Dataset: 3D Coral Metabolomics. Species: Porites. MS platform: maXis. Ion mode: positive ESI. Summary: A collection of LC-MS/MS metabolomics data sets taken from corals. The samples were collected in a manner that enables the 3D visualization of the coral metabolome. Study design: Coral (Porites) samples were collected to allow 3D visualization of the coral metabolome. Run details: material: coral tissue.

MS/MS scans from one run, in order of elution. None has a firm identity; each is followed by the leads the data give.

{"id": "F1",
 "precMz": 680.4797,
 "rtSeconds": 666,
 "data": {"216.9227": 3, "383.1468": 3, "439.2020": [12, "C26H32O4P+"], "440.2081": 2, "495.2662": [71, "C30H40O4P+ (loss of C12H27N)"], "496.2690": 30, "497.2723": 9, "551.3294": [84, "C34H48O4P+ (loss of C8H19N)"], "552.3314": 45, "553.3345": 9, "607.3911": [100, "C38H56O4P+ (loss of C4H11N)"], "608.3939": 36, "609.3987": 8, "663.4528": [41, "C42H64O4P+ (loss of NH3)"], "663.5352": 2, "664.4566": 28, "665.4576": 6}}
-> [M+NH4]+ of C42H63O4P, probably Tris(2,4-di-tert-butylphenyl)phosphate, CC(C)(C)c1ccc(OP(=O)(Oc2ccc(C(C)(C)C)cc2C(C)(C)C)Oc2ccc(C(C)(C)C)cc2C(C)(C)C)c(C(C)(C)C)c1. Class: Organic phosphoric acids and derivatives.
Candidates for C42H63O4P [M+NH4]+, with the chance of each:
- Tris(2,4-di-tert-butylphenyl)phosphate, CC(C)(C)c1ccc(OP(=O)(Oc2ccc(C(C)(C)C)cc2C(C)(C)C)Oc2ccc(C(C)(C)C)cc2C(C)(C)C)c(C(C)(C)C)c1, p=80%
- other, p=20%

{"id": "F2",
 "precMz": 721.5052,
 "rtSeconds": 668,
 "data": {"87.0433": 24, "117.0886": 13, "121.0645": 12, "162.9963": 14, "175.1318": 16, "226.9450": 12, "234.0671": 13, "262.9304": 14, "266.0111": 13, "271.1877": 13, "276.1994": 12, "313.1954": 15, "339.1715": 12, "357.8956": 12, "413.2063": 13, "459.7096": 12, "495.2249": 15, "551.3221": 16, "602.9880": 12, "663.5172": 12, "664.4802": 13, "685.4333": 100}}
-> Tentative composition C44H70N2O4P+. Another ion of the same compound would help confirm this. Much of the strong signal is not assigned to this ion.

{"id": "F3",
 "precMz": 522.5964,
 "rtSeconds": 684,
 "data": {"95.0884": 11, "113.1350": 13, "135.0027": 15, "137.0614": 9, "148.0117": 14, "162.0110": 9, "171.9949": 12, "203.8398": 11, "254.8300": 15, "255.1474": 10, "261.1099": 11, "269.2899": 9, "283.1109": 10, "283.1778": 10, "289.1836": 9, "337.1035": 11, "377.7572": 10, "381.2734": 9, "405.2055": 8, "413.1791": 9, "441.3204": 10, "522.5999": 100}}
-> Tentative composition C36H76N+. Much of the strong signal is not assigned to this ion.

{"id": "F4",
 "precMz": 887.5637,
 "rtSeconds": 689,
 "data": {"184.8865": 2, "531.2380": [4, "C33H31N4O3+"], "532.2413": 3, "548.2393": 2, "549.2396": 3, "557.3998": 2, "559.2342": 3, "591.2587": [100, "C35H35N4O5+"], "592.2622": 36, "593.2667": 6, "594.2698": 5, "607.2540": 3, "608.2630": 6, "609.2680": [51, "C35H37N4O6+"], "609.3480": 2, "610.2736": 18, "611.2740": 4, "612.2757": 2, "869.5532": [12, "C55H73N4O5+ (loss of H2O)"], "870.5582": 5, "871.5636": 3, "887.5643": [29, "C55H75N4O6+ (precursor)"]}}
-> Tentative composition C55H75N4O6+. Class: Tetrapyrroles and derivatives. This scan alone may not settle the call.
Candidates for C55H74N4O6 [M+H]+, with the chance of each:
- Bacteriochlorophyll B, CC=C1c2cc3[nH]c4c(c3C)C(=O)C(C(=O)OC)c4c3nc(cc4[nH]c(cc(n2)C1C)c(C(C)=O)c4C)C(C)C3CCC(=O)OCC=C(C)CCCC(C)CCCC(C)CCCC(C)C, p=15%
- C=Cc1c(=CO)c2cc3nc(c4c5nc(cc6[nH]c(cc1[nH]2)c(C)c6CC)=C(C)C5=C(O)C4C(=O)OC)C(CCC(=O)OCC=C(C)CCCC(C)CCCC(C)CCCC(C)C)C3C, p=3%
- other, p=82%

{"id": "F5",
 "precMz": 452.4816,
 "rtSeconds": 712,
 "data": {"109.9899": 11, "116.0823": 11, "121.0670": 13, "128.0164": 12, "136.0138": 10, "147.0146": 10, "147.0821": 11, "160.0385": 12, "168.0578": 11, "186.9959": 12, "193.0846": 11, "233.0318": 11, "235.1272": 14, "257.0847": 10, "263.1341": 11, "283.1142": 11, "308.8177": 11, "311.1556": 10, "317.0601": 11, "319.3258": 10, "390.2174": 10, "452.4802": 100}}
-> Tentative composition C30H62NO+. This scan alone may not settle the call. Much of the strong signal is not assigned to this ion.

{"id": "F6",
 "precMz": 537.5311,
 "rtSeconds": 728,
 "data": {"137.0608": [10, "C8H9O2+"], "147.0140": 15, "162.0483": 8, "162.9986": 9, "190.0191": 9, "206.8963": 17, "210.9264": 8, "211.1343": 10, "217.1057": 10, "237.1086": 9, "249.1649": 11, "260.8904": 9, "280.8733": 11, "281.2966": [15, "C18H37N2+"], "282.2792": [100, "C18H36NO+"], "283.0428": 10, "283.2836": 18, "295.1111": 9, "299.3066": [20, "C18H39N2O+"], "313.8812": 9, "501.0181": 8, "537.5289": [8, "C34H69N2O2+ (precursor)"]}}
-> Tentative composition C34H69N2O2+. This scan alone may not settle the call.
Candidates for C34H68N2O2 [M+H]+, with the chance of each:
- N-[2-(hexadecanoylamino)ethyl]hexadecanamide, CCCCCCCCCCCCCCCC(=O)NCCNC(=O)CCCCCCCCCCCCCCC, p=24%
- 2-hexyl-N-[2-(2-hexyldecanoylamino)ethyl]decanamide, CCCCCCCCC(CCCCCC)C(=O)NCCNC(=O)C(CCCCCC)CCCCCCCC, p=6%
- other, p=70%

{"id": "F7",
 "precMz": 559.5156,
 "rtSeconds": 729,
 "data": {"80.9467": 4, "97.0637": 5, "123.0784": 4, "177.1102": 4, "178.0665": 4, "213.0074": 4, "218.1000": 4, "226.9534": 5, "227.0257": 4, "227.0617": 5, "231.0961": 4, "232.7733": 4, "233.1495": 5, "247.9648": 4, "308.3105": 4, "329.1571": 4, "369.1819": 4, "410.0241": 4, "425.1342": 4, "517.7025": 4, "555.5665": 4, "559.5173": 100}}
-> Tentative composition C34H68N2NaO2+. Another ion of the same compound would help confirm this.

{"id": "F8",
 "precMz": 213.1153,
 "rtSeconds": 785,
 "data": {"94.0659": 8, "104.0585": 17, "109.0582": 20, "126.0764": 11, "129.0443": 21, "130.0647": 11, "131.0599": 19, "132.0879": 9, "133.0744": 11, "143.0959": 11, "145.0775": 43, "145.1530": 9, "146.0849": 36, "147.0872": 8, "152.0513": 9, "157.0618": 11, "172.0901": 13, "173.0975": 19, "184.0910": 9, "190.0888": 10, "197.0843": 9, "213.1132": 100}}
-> Low-mass fragments fit 94.0659 C6H8N+.

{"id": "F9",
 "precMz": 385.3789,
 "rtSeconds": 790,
 "data": {"97.1014": [13, "C7H13+"], "98.1049": 9, "109.1038": 11, "123.0965": 8, "180.8980": 8, "183.1965": 7, "187.0940": 9, "196.0851": 12, "206.0140": 7, "213.1099": 9, "242.2800": 7, "255.1096": 9, "255.1382": 8, "265.1731": 7, "273.1399": 10, "278.1264": 11, "324.3266": [100, "C21H42NO+ (loss of C2H7NO)"], "325.3348": 34, "326.3498": 13, "327.1456": 7, "368.2102": 11, "370.1543": 7}}
-> Tentative composition C23H49N2O2+.
Candidates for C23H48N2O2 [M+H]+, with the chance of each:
- N,N-dimethyl-3-(octadecanoylamino)propan-1-amine oxide, CCCCCCCCCCCCCCCCCC(=O)NCCC[N+](C)(C)[O-], p=15%
- other, p=85%
